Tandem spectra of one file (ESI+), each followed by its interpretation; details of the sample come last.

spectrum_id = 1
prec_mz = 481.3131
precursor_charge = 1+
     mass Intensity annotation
 481.3111       999 C25H46NaO7+ (precursor)
 325.1990       115
 339.2127        85
  89.0583        60
 354.2285        55
  73.0641        40  C4H9O+
 187.0657        36
 183.1030        35
 133.0902        33
 227.2405        32
 340.2241        31
 117.0914        30 C6H13O2+
 284.1801        30
 335.2184        28 C18H32NaO4+ (loss of C7H14O3)
Call: Likely formula C25H46O7 ([M+Na]+, ion C25H46NaO7+). A better scan would help confirm this. It comes off at 161 s.
Possible structures for C25H46O7 [M+Na]+ (probability): CCCCCCCCCCCCCCCC(CC(=O)OC(CO)COC(C)=O)OC(C)=O, p=0.13; none of these, p=0.87

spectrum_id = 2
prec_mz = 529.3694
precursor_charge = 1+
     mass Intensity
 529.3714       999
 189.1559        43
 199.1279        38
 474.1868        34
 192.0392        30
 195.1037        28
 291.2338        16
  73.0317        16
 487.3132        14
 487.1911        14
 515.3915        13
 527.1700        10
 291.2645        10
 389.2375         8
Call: Ion formula probably C29H53O8+. This ion alone may not settle the call. It comes off at 163 s.

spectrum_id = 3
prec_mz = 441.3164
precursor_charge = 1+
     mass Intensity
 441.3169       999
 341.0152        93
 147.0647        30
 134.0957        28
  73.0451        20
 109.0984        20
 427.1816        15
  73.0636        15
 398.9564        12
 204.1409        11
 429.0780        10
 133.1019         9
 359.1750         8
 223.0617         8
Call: Reads as siloxane background ion. A better scan would help confirm this. It comes off at 163 s.

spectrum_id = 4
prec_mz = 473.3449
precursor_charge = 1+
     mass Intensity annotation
 157.1224       999 C9H17O2+
 139.1091       729
 143.1064       529 C8H15O2+
 125.0976       423
 299.2198       323 C17H31O4+ (loss of C9H18O3)
 158.1235       276
  67.0518       163
 295.2349       115
 159.1267       114
  97.0997       112  C7H13+
  73.0290       108 C3H5O2+
 313.2370       101 C18H33O4+ (loss of C8H16O3)
 281.2119        89 C17H29O3+ (loss of C9H20O4)
 123.1162        89  C9H15+
Call: Ion formula probably C26H49O7+. It comes off at 165 s.
Possible structures for C26H48O7 [M+H]+ (probability): COC1OC(C)C(OC2OC(C)C(OC3OC(C)C(OC)C(C)C3C)C(C)C2C)C(C)C1C, p=0.06; COC(C)(C)CCOC(C)(C)C(=O)C(C)(C)CCOC(C)(C)C(=O)C(C)OC(C)(C)C(C)=O, p=0.04; none of these, p=0.90

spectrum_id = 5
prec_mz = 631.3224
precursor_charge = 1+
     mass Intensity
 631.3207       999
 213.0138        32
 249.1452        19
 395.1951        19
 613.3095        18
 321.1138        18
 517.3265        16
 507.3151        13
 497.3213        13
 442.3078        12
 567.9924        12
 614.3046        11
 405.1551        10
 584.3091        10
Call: Neutral losses: H2O to 613.3095. Candidate ion formulas, none certain: C37H45F2N4OS+, score 0.69; C30H51N2O10S+, score 0.29. The first would be C37H44F2N4OS as [M+H]+. Assuming C37H45F2N4OS+: main product ions: 614.3046 C37H42F2N3OS+, 613.3095 C37H43F2N4S+, 584.3091 C36H43FN3OS+. It comes off at 166 s.

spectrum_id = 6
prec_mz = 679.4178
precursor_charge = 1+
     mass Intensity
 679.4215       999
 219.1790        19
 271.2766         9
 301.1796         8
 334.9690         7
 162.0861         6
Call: Ion formula C39H60NaO8+; adduct and structure open. This ion alone may not settle the call. It comes off at 167 s.

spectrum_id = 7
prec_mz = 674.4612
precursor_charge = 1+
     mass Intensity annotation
 545.3088       999 C31H45O8+ (loss of C8H19N)
 674.4584       967 C39H64NO8+ (precursor)
 546.3146       473
 601.3734       463 C35H53O8+ (loss of C4H11N)
 537.4875       400
 489.2438       268 C27H37O8+ (loss of C12H27N)
 602.3721       245 C34H52NO8+ (loss of C5H12)
 527.3026       237
 323.1804       195 C25H23+
 603.3741       159
 583.3638       155
 535.4763       131
 657.4363       104 C39H61O8+ (loss of NH3)
 659.4321        80
Call: Ion formula probably C39H64NO8+. Likely class: Benzene and substituted derivatives. A better scan would help confirm this. It comes off at 167 s.

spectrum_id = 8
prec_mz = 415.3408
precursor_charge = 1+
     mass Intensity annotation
 415.3423       999 C24H47O5+ (precursor)
 131.0693       356 C6H11O3+
  75.0434       301 C3H7O2+
 267.2651       138 C18H35O+ (loss of C6H12O4)
 268.2724       136
 125.1349        83
  57.0698        78   C4H9+
  95.0844        67  C7H11+
  85.1027        46
  57.0338        42  C3H5O+
 109.1027        42
  71.0842        37  C5H11+
 132.0714        37
  76.0494        35
Call: Likely formula C24H46O5 ([M+H]+, ion C24H47O5+). It comes off at 169 s.

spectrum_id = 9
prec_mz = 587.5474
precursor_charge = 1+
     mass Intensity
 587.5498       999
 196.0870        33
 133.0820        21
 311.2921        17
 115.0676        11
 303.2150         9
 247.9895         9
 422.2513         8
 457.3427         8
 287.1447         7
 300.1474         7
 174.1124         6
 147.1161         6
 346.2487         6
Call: Ion formula probably C36H72N2NaO2+. This ion alone may not settle the call. It comes off at 171 s.

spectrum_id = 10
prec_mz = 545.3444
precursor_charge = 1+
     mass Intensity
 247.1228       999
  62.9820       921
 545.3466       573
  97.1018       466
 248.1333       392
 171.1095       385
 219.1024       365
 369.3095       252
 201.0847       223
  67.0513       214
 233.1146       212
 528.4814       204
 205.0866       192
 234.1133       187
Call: Neutral losses: C6H8O6 to 369.3095. Fragments with one fitting formula: 97.1018 C7H13+. It comes off at 172 s.

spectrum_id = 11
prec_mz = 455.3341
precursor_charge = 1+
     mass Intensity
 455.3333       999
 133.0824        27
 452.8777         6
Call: Ion formula probably C24H48NaO6+. A better scan would help confirm this. It comes off at 172 s.

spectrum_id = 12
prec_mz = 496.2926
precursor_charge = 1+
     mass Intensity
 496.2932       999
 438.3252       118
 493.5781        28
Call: Ion formula probably C28H44NNaO3P+. This ion alone may not settle the call. It comes off at 177 s.

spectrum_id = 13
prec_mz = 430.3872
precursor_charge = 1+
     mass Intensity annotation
 311.2947       999 C20H39O2+ (loss of C5H13NO2)
  57.0701       747   C4H9+
 312.2987       264
  71.0851       242  C5H11+
  85.1000       171  C6H13+
  69.0703       143   C5H9+
  55.0543       138   C4H7+
  67.0536       132   C5H7+
  95.0865       126  C7H11+
  81.0708       109   C6H9+
  83.0862       105  C6H11+
  58.0736        79
 102.0870        70
  73.0283        51 C3H5O2+
Call: Ion formula probably C25H52NO4+. It comes off at 182 s.

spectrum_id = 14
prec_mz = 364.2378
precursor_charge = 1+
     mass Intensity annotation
 264.1109       999 C16H14N3O+ (loss of C7H16)
 364.2409       631 C23H30N3O+ (precursor)
 349.2110       579
 252.1088       497
 250.0943       459 C15H12N3O+ (loss of C8H18)
 251.1075       448
 105.0564       389
 265.1142       387
 292.1446       387 C18H18N3O+ (loss of C5H12)
 348.2092       368 C22H26N3O+ (loss of CH4)
 350.2148       280
 279.1287       277
 306.1602       264 C19H20N3O+ (loss of C4H10)
 278.1304       238 C17H16N3O+ (loss of C6H14)
Call: Likely formula C23H29N3O ([M+H]+, ion C23H30N3O+). It comes off at 187 s.

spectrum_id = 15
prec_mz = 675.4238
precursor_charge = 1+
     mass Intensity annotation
 675.4249       999 C40H60NaO7+ (precursor)
 107.0071        22
  85.0266        15
 555.3553         9
 555.3826         8
 121.0633         8
 179.1383         5 C10H20NaO+
Call: Ion formula probably C40H60NaO7+. A better scan would help confirm this. It comes off at 193 s.

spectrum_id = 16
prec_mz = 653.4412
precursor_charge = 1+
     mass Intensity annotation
 653.4427       999 C40H61O7+ (precursor)
 105.0698       872   C8H9+
 106.0722        76
 119.0493        29
Call: Ion formula probably C40H61O7+. This ion alone may not settle the call. It comes off at 194 s.

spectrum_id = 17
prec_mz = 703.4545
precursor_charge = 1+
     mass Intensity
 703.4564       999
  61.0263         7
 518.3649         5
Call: Ion formula probably C42H64NaO7+. A better scan would help confirm this. It comes off at 197 s.

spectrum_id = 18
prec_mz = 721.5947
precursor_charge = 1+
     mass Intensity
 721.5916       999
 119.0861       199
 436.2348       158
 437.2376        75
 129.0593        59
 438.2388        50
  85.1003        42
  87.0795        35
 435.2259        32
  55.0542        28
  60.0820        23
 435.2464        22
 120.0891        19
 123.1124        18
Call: Ion formula probably C51H77O2+. A better scan would help confirm this. It comes off at 198 s.

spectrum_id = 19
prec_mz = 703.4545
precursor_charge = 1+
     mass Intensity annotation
 703.4553       999 C42H64NaO7+ (precursor)
 504.3528        42
 477.0686        18
 119.0863        16  C9H11+
 256.9460        15
 699.3627         6
Call: Likely formula C42H64O7 ([M+Na]+, ion C42H64NaO7+). A better scan would help confirm this. It comes off at 199 s.
Possible structures for C42H64O7 [M+Na]+ (probability): CCCCCCCCCCCCCCCCCC(=O)OCC(O)C1OC(c2ccc(C)c(C)c2)OC2COC(c3ccc(C)c(C)c3)OC21, p=0.35; none of these, p=0.65

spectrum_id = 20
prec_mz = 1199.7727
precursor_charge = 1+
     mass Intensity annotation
1199.7744       999 C73H108NaO12+ (precursor)
 922.5480        30
1195.1022        27
 198.1043        24
1197.1400        17
1193.2332        17
 239.1640        15 C14H23O3+
1192.9821         7
 221.0817         6 C12H13O4+
Call: Likely Antioxidant 1010, CC(C)(C)c1cc(CCC(=O)OCC(COC(=O)CCc2cc(C(C)(C)C)c(O)c(C(C)(C)C)c2)(COC(=O)CCc2cc(C(C)(C)C)c(O)c(C(C)(C)C)c2)COC(=O)CCc2cc(C(C)(C)C)c(O)c(C(C)(C)C)c2)cc(C(C)(C)C)c1O (C73H108O12, [M+Na]+). Likely class: Carboxylic acids and derivatives. A better scan would help confirm this. It comes off at 204 s.
Possible structures for C73H108O12 [M+Na]+ (probability): Antioxidant 1010, CC(C)(C)c1cc(CCC(=O)OCC(COC(=O)CCc2cc(C(C)(C)C)c(O)c(C(C)(C)C)c2)(COC(=O)CCc2cc(C(C)(C)C)c(O)c(C(C)(C)C)c2)COC(=O)CCc2cc(C(C)(C)C)c(O)c(C(C)(C)C)c2)cc(C(C)(C)C)c1O, p=0.86; none of these, p=0.14

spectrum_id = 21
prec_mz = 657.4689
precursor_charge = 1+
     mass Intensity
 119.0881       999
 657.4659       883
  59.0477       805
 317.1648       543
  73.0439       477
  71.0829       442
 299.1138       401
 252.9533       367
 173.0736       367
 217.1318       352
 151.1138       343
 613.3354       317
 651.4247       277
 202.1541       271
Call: Fragments with one fitting formula: 59.0477 C3H7O+. It comes off at 207 s.

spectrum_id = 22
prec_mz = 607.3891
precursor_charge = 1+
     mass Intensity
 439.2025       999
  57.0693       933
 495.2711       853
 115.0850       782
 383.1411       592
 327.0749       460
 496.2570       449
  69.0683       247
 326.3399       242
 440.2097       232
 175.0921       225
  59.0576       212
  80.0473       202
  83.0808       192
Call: Ion formula probably C38H56O4P+. A better scan would help confirm this. It comes off at 208 s.

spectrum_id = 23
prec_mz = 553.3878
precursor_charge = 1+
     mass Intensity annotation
 553.3862       999 C33H54NaO5+ (precursor)
  87.0430       601 C4H7O2+
 313.1816       487 C20H25O3+
  71.0849       400  C5H11+
 314.1860       272
 327.2044       225
 177.1153       186
 508.3047       182
 238.0688       166
 510.9978       162
 289.1724       145
 284.2601       139
 263.1902       135
 133.0888       132
Call: Tentatively vitamin e succinate, Cc1c(C)c2c(c(C)c1OC(=O)CCC(=O)O)CCC(C)(CCCC(C)CCCC(C)CCCC(C)C)O2 or a related isomer (C33H54O5, [M+Na]+). A better scan would help confirm this. It comes off at 210 s.
Possible structures for C33H54O5 [M+Na]+ (probability): vitamin e succinate, Cc1c(C)c2c(c(C)c1OC(=O)CCC(=O)O)CCC(C)(CCCC(C)CCCC(C)CCCC(C)C)O2, p=0.63; none of these, p=0.37

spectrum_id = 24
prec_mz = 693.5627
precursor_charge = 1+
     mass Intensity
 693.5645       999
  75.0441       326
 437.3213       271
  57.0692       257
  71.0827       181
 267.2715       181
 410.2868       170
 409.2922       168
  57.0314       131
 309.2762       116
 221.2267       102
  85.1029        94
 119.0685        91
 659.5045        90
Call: Ion formula probably C40H78NaO7+. A better scan would help confirm this. It comes off at 211 s.

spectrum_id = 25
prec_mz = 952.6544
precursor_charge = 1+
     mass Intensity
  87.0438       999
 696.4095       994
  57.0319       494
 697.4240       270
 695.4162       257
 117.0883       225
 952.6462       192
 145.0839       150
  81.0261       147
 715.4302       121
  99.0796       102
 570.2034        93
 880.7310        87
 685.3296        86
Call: Fragments with one fitting formula: 87.0438 C4H7O2+, 57.0319 C3H5O+. It comes off at 212 s.

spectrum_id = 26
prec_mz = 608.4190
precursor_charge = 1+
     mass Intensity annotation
 608.4219       999 C36H60NNaO3P+ (precursor)
  85.1004        57  C6H13+
  55.0527        56   C4H7+
  81.0686        43
  58.0721        39
  57.0729        35
  98.1014        34
 252.1099        23
  97.0999        23  C7H13+
 135.1160        18 C10H15+
  79.0495        16
 353.3947        13
  71.0875        12
 370.1841         9
Call: Likely formula C36H60NO3P ([M+Na]+, ion C36H60NNaO3P+). Likely class: Benzene and substituted derivatives. This ion alone may not settle the call. It comes off at 213 s.

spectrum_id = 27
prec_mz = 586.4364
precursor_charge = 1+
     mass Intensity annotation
 586.4397       999 C36H61NO3P+ (precursor)
 530.3732       135 C32H53NO3P+ (loss of C4H8)
 474.3184        61
 531.3820        40
 306.1192        17
 532.3705        16
 475.3135        14
 335.2090        10
 476.2889        10
 192.1212         8
 418.2477         7 C24H37NO3P+ (loss of C12H24)
 324.2198         7
 532.4012         5
 531.2493         5
Call: Likely formula C36H60NO3P ([M+H]+, ion C36H61NO3P+). Likely class: Benzene and substituted derivatives. A better scan would help confirm this. It comes off at 213 s.
Possible structures for C36H60NO3P [M+H]+ (probability): CCCCN(CCCC)P(=O)(Oc1ccc(C(C)(C)C)cc1C(C)(C)C)Oc1ccc(C(C)(C)C)cc1C(C)(C)C (in silico), p=0.09; CC(C)(C)c1cc(C(C)(C)C)c(OP(N)(=O)Oc2c(C(C)(C)C)cc(C(C)(C)C)cc2C(C)(C)C)c(C(C)(C)C)c1 (in silico), p=0.03; none of these, p=0.88

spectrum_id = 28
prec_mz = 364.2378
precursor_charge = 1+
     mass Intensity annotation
 264.1115       999 C16H14N3O+ (loss of C7H16)
 364.2373       971 C23H30N3O+ (precursor)
 349.2102       929
 251.1063       733
 250.0964       478 C15H12N3O+ (loss of C8H18)
 265.1191       471
 266.1266       470 C16H16N3O+ (loss of C7H14)
 350.2124       468
 306.1604       364 C19H20N3O+ (loss of C4H10)
 252.1077       334
 118.0672       310
 238.0947       307 C14H12N3O+ (loss of C9H18)
 292.1451       304 C18H18N3O+ (loss of C5H12)
 348.2075       290 C22H26N3O+ (loss of CH4)
Call: Ion formula probably C23H30N3O+. A better scan would help confirm this. It comes off at 217 s.

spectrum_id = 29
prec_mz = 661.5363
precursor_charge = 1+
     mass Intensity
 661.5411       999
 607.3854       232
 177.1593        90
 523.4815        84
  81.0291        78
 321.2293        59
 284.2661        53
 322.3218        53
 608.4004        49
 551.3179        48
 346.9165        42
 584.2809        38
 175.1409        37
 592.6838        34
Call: Ion formula probably C39H74NaO6+. A better scan would help confirm this. It comes off at 218 s.

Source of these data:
Sample origin: Antarctic bacteria
Mass spectrometer: Agilent QTOF
Sample: medium: IMA; treatment: untreated control
Dataset: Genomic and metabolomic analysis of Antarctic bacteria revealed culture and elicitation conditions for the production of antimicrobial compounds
